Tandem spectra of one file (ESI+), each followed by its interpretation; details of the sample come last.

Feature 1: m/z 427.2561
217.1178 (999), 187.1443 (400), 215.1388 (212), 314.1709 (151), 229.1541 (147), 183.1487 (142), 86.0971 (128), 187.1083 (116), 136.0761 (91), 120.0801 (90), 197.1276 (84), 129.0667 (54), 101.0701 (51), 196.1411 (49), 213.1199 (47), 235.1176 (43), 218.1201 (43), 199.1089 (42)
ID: Low-mass fragments fit 136.0761 C8H10NO+, 120.0801 C8H10N+. tR 197 s.

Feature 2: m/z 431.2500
217.1186 (999, C9H17N2O4+), 187.1441 (551, C9H19N2O2+), 218.1220 (118), 215.1383 (94, C10H19N2O3+), 188.1466 (75), 229.1544 (71, C11H21N2O3+), 86.0969 (65, C5H12N+), 143.1187 (56, C7H15N2O+), 142.1223 (43, C8H16NO+), 199.1064 (39), 101.0702 (36)
ID: Ion C19H35N4O7+, likely [M+H]+ of C19H34N4O7; structure open. This scan alone may not settle the call. tR 198 s.

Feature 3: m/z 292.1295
120.0806 (999, C8H10N+), 188.0703 (224, C11H10NO2+), 186.0910 (162, C12H12NO+), 84.0441 (129, C4H6NO+), 103.0539 (96, C8H7+), 166.0856 (92, C9H12NO2+), 146.0593 (91, C9H8NO+), 232.0972 (72, C13H14NO3+), 131.0485 (56, C9H7O+), 159.0912 (37), 107.0495 (37), 130.0500 (36), 144.0800 (31), 149.0596 (29), 278.1024 (25), 132.0804 (22)
ID: The ion is C14H18N3O4+. Class: Carboxylic acids and derivatives. This scan alone may not settle the call. tR 198 s.
Candidates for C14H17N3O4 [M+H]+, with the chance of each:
  NC(CO)C(=O)NC(Cc1c[nH]c2ccccc12)C(=O)O, p=30%
  Trp-Ser, NC(Cc1c[nH]c2ccccc12)C(=O)NC(CO)C(=O)O, p=3%
  something else, p=67%

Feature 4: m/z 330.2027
187.1440 (999, C9H19N2O2+), 116.0704 (280, C5H10NO2+), 86.0967 (191, C5H12N+), 142.1226 (168, C8H16NO+), 101.0710 (114, C4H9N2O+), 143.1192 (94), 188.1479 (77), 188.0715 (45), 156.0767 (39), 110.0706 (35), 126.1272 (34), 84.0448 (27), 215.1390 (27), 169.1334 (26), 126.0921 (25)
ID: Ion C15H28N3O5+, likely [M+H]+ of C15H27N3O5; structure open. Class: Carboxylic acids and derivatives. tR 203 s.
Candidates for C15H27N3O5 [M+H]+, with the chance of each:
  Thr-Ile-Pro, CCC(C)C(NC(=O)C(N)C(C)O)C(=O)N1CCCC1C(=O)O, p=11%
  Thr-Leu-Pro, CC(C)CC(NC(=O)C(N)C(C)O)C(=O)N1CCCC1C(=O)O, p=5%
  something else, p=84%

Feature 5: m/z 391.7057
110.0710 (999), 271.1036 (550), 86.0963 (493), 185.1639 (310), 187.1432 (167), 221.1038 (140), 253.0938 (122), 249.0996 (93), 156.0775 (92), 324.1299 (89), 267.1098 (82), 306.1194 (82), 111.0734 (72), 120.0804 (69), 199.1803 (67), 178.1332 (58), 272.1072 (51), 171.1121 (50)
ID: Low-mass fragments fit 120.0804 C8H10N+, 110.0710 C5H8N3+, 86.0963 C5H12N+. Possible markers: 110.0710 (histidine immonium), 86.0963 (leucine or isoleucine immonium). tR 204 s.

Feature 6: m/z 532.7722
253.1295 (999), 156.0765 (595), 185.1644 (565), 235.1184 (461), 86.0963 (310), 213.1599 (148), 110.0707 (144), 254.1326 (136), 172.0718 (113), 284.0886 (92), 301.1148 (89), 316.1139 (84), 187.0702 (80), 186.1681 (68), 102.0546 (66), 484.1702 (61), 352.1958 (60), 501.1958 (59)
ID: Low-mass fragments fit 156.0765 C6H10N3O2+, 110.0707 C5H8N3+, 102.0546 C4H8NO2+, 86.0963 C5H12N+. Possible markers: 86.0963 (leucine or isoleucine immonium). tR 204 s.

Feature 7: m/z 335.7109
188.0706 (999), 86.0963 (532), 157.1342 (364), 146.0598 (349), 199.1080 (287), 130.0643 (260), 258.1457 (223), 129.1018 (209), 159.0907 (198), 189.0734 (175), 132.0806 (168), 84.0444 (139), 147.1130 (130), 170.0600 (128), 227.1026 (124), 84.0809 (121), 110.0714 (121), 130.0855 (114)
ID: Low-mass fragments fit 132.0806 C9H10N+, 130.0643 C9H8N+, 129.1018 C6H13N2O+, 110.0714 C5H8N3+, 86.0963 C5H12N+, 84.0809 C5H10N+, 84.0444 C4H6NO+. Possible markers: 130.0643 (indole methylene), 86.0963 (leucine or isoleucine immonium). tR 207 s.

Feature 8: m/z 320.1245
188.0705 (999, C11H10NO2+), 146.0601 (473, C9H8NO+), 130.0648 (250, C9H8N+), 159.0919 (180, C10H11N2+), 144.0808 (124, C10H10N+), 132.0803 (107, C9H10N+), 158.0834 (90), 170.0602 (85, C11H8NO+), 169.0755 (74, C11H9N2+), 157.0764 (72, C10H9N2+), 189.0735 (62), 171.0905 (60, C11H11N2+), 118.0642 (56, C8H8N+), 143.0459 (54, C5H7N2O3+), 158.0608 (49, C10H8NO+), 243.0753 (46, C13H11N2O3+), 97.0385 (43), 86.0958 (42, C5H12N+)
ID: [M+H]+ of C15H17N3O5; a weak lead is aspartyltryptophan, NC(CC(=O)O)C(=O)NC(Cc1c[nH]c2ccccc12)C(=O)O or something close to it. Class: Carboxylic acids and derivatives. tR 208 s.
Candidates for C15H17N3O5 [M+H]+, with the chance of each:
  aspartyltryptophan, NC(CC(=O)O)C(=O)NC(Cc1c[nH]c2ccccc12)C(=O)O, p=61%
  NC(CC(=O)NC(Cc1c[nH]c2ccccc12)C(=O)O)C(=O)O, p=4%
  something else, p=35%

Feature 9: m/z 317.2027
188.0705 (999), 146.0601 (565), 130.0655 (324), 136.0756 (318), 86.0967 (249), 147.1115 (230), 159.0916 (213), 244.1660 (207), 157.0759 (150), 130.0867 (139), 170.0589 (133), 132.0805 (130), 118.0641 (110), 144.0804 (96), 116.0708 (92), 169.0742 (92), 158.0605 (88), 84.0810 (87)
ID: Low-mass fragments fit 159.0916 C10H11N2+, 157.0759 C10H9N2+, 144.0804 C10H10N+, 132.0805 C9H10N+, 130.0867 C6H12NO2+, 130.0655 C9H8N+, 116.0708 C5H10NO2+, 86.0967 C5H12N+, 84.0810 C5H10N+. Possible markers: 159.0916 (tryptophan immonium), 130.0655 (indole methylene), 86.0967 (leucine or isoleucine immonium). tR 209 s.

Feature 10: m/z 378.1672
120.0801 (999, C8H10N+), 263.1394 (687, C14H19N2O3+), 185.0931 (635), 343.1283 (269, C18H19N2O5+), 301.1190 (267, C16H17N2O4+), 233.1638 (217, C14H21N2O+), 125.0708 (184, C6H9N2O+), 86.0963 (153, C5H12N+), 167.0819 (144, C8H11N2O2+), 130.0635 (128), 227.1169 (124, C14H15N2O+), 166.0851 (121, C9H12NO2+), 116.0698 (119, C5H10NO2+), 110.0696 (118), 196.0609 (101, C9H10NO4+), 213.0880 (97), 264.1409 (89), 172.0748 (86, C11H10NO+)
ID: [M+H]+ of C18H23N3O6; a weak lead is Asp-Pro-Phe, NC(CC(=O)O)C(=O)N1CCCC1C(=O)NC(Cc1ccccc1)C(=O)O or something close to it. tR 218 s.
Candidates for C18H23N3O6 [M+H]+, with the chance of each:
  Asp-Pro-Phe, NC(CC(=O)O)C(=O)N1CCCC1C(=O)NC(Cc1ccccc1)C(=O)O, p=50%
  something else, p=50%

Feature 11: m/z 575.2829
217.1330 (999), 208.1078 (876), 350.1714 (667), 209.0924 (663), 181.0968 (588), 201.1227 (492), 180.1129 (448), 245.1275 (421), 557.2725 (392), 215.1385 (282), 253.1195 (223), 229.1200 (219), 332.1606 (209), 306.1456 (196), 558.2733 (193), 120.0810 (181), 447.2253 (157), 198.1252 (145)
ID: Precursor loses H2O to 557.2725. Low-mass fragments fit 120.0810 C8H10N+. Possible markers: 120.0810 (phenylalanine immonium). tR 218 s.

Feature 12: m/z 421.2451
120.0806 (999, C8H10N+), 219.1493 (660, C13H19N2O+), 247.1437 (194, C14H19N2O2+), 229.1556 (143), 326.2083 (132), 121.0827 (108), 220.1509 (79), 86.0963 (77, C5H12N+), 175.1080 (61, C7H15N2O3+), 248.1476 (58), 173.1276 (56, C8H17N2O2+), 110.0713 (54, C5H8N3+), 213.1224 (51, C10H17N2O3+), 136.0757 (47, C8H10NO+), 126.0557 (40, C6H8NO2+), 129.1030 (37), 233.1283 (35), 98.0578 (33)
ID: Ion formula probably C21H33N4O5+. Another ion of the same compound would help confirm this. tR 220 s.

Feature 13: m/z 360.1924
120.0803 (999, C8H10N+), 213.1232 (834, C10H17N2O3+), 217.1336 (465, C13H17N2O+), 116.0703 (379, C5H10NO2+), 156.0762 (287, C6H10N3O2+), 136.0752 (192, C8H10NO+), 86.0961 (182, C5H12N+), 129.1022 (135, C6H13N2O+), 110.0711 (106, C5H8N3+), 245.1275 (94, C14H17N2O2+), 121.0841 (87), 199.1103 (72), 263.1379 (69, C14H19N2O3+), 84.0810 (68, C5H10N+), 159.1117 (65, C7H15N2O2+), 218.1363 (64), 245.1492 (55, C11H21N2O4+), 173.1283 (54, C8H17N2O2+)
ID: Likely Phe-Pro-Pro, NC(Cc1ccccc1)C(=O)N1CCCC1C(=O)N1CCCC1C(=O)O or a close isomer (C19H25N3O4, [M+H]+). tR 221 s.
Candidates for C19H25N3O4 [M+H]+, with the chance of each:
  Phe-Pro-Pro, NC(Cc1ccccc1)C(=O)N1CCCC1C(=O)N1CCCC1C(=O)O, p=72%
  something else, p=28%

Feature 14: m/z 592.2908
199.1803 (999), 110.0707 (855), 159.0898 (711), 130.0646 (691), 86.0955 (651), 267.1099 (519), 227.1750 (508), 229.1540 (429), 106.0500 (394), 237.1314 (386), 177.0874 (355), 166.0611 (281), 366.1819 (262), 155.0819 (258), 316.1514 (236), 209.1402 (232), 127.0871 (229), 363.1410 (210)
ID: Low-mass fragments fit 130.0646 C9H8N+, 127.0871 C6H11N2O+, 110.0707 C5H8N3+, 106.0500 C3H8NO3+. Possible markers: 130.0646 (indole methylene), 110.0707 (histidine immonium). tR 222 s.

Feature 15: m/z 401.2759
185.1656 (999), 86.0963 (884, C5H12N+), 159.0911 (573, C10H11N2+), 187.1433 (440, C9H19N2O2+), 215.1373 (402), 170.0609 (259), 189.1227 (252, C8H17N2O3+), 213.1578 (220), 120.0807 (205, C8H10N+), 217.1172 (165, C9H17N2O4+), 199.1804 (163, C11H23N2O+), 143.1176 (162, C7H15N2O+), 130.0634 (123), 186.1675 (120), 110.0704 (116, C5H8N3+), 136.0752 (112, C8H10NO+), 129.1027 (104, C6H13N2O+), 175.1152 (98)
ID: Ion formula probably C19H37N4O5+. tR 223 s.

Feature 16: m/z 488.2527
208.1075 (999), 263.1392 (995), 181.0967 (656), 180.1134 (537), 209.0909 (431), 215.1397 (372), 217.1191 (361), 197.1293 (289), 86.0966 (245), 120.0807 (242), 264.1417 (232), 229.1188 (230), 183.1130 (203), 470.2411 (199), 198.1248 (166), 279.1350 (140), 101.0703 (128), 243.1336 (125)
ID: Precursor loses H2O to 470.2411. Low-mass fragments fit 120.0807 C8H10N+, 101.0703 C4H9N2O+, 86.0966 C5H12N+. Possible markers: 120.0807 (phenylalanine immonium), 86.0966 (leucine or isoleucine immonium). tR 224 s.

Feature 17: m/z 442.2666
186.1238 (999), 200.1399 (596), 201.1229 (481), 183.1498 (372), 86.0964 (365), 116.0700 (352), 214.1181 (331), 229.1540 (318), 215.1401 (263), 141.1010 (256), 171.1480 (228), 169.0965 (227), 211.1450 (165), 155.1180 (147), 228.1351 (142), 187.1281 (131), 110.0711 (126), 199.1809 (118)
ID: Low-mass fragments fit 155.1180 C8H15N2O+, 116.0700 C5H10NO2+, 110.0711 C5H8N3+, 86.0964 C5H12N+. Possible markers: 86.0964 (leucine or isoleucine immonium). tR 225 s.

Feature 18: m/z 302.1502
159.0917 (999, C10H11N2+), 132.0808 (421, C9H10N+), 170.0595 (198, C11H8NO+), 130.0645 (132, C9H8N+), 144.0808 (117, C10H10N+), 142.0655 (112, C10H8N+), 160.0944 (100), 114.0551 (85, C5H8NO2+), 116.0705 (61, C5H10NO2+), 133.0834 (36), 285.1231 (32), 125.0720 (30), 171.0714 (26), 172.0749 (25), 115.0540 (24)
ID: Likely trp-pro, NC(Cc1c[nH]c2ccccc12)C(=O)N1CCCC1C(=O)O or a close isomer (C16H19N3O3, [M+H]+). Class: Carboxylic acids and derivatives. tR 225 s.
Candidates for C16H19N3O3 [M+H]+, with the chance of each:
  trp-pro, NC(Cc1c[nH]c2ccccc12)C(=O)N1CCCC1C(=O)O, p=85%
  something else, p=15%

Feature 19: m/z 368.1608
136.0757 (999, C8H10NO+), 188.0705 (631, C11H10NO2+), 146.0594 (192, C9H8NO+), 119.0492 (134, C8H7O+), 91.0538 (113, C7H7+), 137.0793 (105), 159.0924 (79, C10H11N2+), 205.0975 (60, C11H13N2O2+), 120.0812 (56, C8H10N+), 130.0641 (54, C9H8N+), 260.1078 (47), 132.0812 (38), 189.0743 (37), 144.0817 (32), 187.1073 (30), 170.0601 (24), 118.0647 (23)
ID: Likely YW dipeptide, NC(Cc1ccc(O)cc1)C(=O)NC(Cc1c[nH]c2ccccc12)C(=O)O or a close isomer (C20H21N3O4, [M+H]+). tR 227 s.
Candidates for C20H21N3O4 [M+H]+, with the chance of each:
  YW dipeptide, NC(Cc1ccc(O)cc1)C(=O)NC(Cc1c[nH]c2ccccc12)C(=O)O, p=74%
  something else, p=26%

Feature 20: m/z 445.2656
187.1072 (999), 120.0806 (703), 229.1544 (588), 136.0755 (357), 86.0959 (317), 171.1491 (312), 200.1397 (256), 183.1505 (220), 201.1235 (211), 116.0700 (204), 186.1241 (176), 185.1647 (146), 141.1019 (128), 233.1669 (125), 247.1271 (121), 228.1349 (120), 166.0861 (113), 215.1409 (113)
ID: Ranked ion formulas (unconfirmed): C20H37N4O7+ (score 0.09, explains 81%). Low-mass fragments fit 171.1491 C9H19N2O+, 141.1019 C7H13N2O+, 136.0755 C8H10NO+, 120.0806 C8H10N+, 116.0700 C5H10NO2+, 86.0959 C5H12N+. Possible markers: 136.0755 (tyrosine immonium), 120.0806 (phenylalanine immonium), 86.0959 (leucine or isoleucine immonium). tR 228 s.

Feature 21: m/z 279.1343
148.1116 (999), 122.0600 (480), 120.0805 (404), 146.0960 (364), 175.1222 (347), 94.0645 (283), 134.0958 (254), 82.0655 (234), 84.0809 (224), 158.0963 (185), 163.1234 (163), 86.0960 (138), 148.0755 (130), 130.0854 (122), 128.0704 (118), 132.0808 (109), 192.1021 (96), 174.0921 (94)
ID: Ranked ion formulas (unconfirmed): C14H19N2O4+ (score 0.54, explains 87%). Top candidate: [M+H]+ of C14H18N2O4. Assuming C14H19N2O4+: main product ions: 192.1021 C11H14NO2+, 175.1222 C11H15N2+, 174.0921 C11H12NO+, 163.1234 C10H15N2+, 158.0963 C11H12N+, 148.1116 C10H14N+, 148.0755 C9H10NO+, 146.0960 C10H12N+, 134.0958 C9H12N+, 132.0808 C9H10N+, 130.0854 C6H12NO2+, 128.0704 C6H10NO2+, 122.0600 C7H8NO+, 120.0805 C8H10N+, 94.0645 C6H8N+, 86.0960 C5H12N+, 84.0809 C5H10N+, 82.0655 C5H8N+. tR 229 s.

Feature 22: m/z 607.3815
213.1230 (999, C10H17N2O3+), 296.1974 (929, C15H26N3O3+), 197.1283 (813, C10H17N2O2+), 169.1335 (318, C9H17N2O+), 395.2661 (297), 297.2002 (150), 214.1257 (140), 367.2698 (121), 198.1315 (93), 229.1557 (70), 396.2668 (69), 607.3831 (56, precursor), 312.1919 (56, C15H26N3O4+), 116.0708 (43, C5H10NO2+), 170.1361 (37), 393.2495 (34), 492.3212 (32), 368.2744 (31)
ID: [M+H]+ of C30H50N6O7; a weak lead is CC(C)C(NC(=O)C1CCCN1)C(=O)NC(C(=O)NC(C(=O)N1CCCC1C(=O)N1CCCC1C(=O)O)C(C)C)C(C)C or something close to it. Class: Polypeptides. tR 229 s.
Candidates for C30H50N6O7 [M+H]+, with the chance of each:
  CC(C)C(NC(=O)C1CCCN1)C(=O)NC(C(=O)NC(C(=O)N1CCCC1C(=O)N1CCCC1C(=O)O)C(C)C)C(C)C, p=64%
  CC(C)C(N)C(=O)N1CCCC1C(=O)NC(C(=O)NC(C(=O)N1CCCC1C(=O)N1CCCC1C(=O)O)C(C)C)C(C)C (in silico), p=4%
  something else, p=32%

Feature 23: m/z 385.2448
156.0761 (999, C6H10N3O2+), 215.1385 (824, C10H19N2O3+), 253.1293 (410, C11H17N4O3+), 110.0707 (388, C5H8N3+), 235.1186 (344), 155.1183 (322, C8H15N2O+), 86.0971 (288, C5H12N+), 129.1025 (200, C6H13N2O+), 159.0912 (200, C10H11N2+), 200.1388 (187, C9H18N3O2+), 141.1037 (164), 143.1174 (136, C7H15N2O+), 183.1135 (128, C9H15N2O2+), 120.0810 (125, C8H10N+), 169.0752 (125, C11H9N2+), 116.0696 (121, C5H10NO2+), 169.1321 (105), 310.1559 (102)
ID: Ion formula probably C18H33N4O5+. tR 230 s.

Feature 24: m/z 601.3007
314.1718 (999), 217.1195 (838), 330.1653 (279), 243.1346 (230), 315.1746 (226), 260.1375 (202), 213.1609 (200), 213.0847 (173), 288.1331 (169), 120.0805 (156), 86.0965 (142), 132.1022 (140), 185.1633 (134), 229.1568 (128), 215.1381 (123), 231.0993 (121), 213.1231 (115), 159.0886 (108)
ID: Low-mass fragments fit 132.1022 C6H14NO2+, 120.0805 C8H10N+, 86.0965 C5H12N+. Possible markers: 120.0805 (phenylalanine immonium). tR 233 s.

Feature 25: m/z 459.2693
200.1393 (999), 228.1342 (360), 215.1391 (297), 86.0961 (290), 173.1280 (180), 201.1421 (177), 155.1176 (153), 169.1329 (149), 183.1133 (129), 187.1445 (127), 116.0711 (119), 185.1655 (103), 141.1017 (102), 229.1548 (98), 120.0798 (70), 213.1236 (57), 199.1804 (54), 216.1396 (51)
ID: Low-mass fragments fit 155.1176 C8H15N2O+, 116.0711 C5H10NO2+, 86.0961 C5H12N+. Possible markers: 86.0961 (leucine or isoleucine immonium). tR 234 s.

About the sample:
Organism: Kyphosus
MS platform: maXis
This injection: gut section: midgut 1; extract: 50% MeOH/H2O; method: polar C18, ESI positive, DDA, maXis HD; material: gut digesta
Data set: Fishgut Samples from Kona June 2019
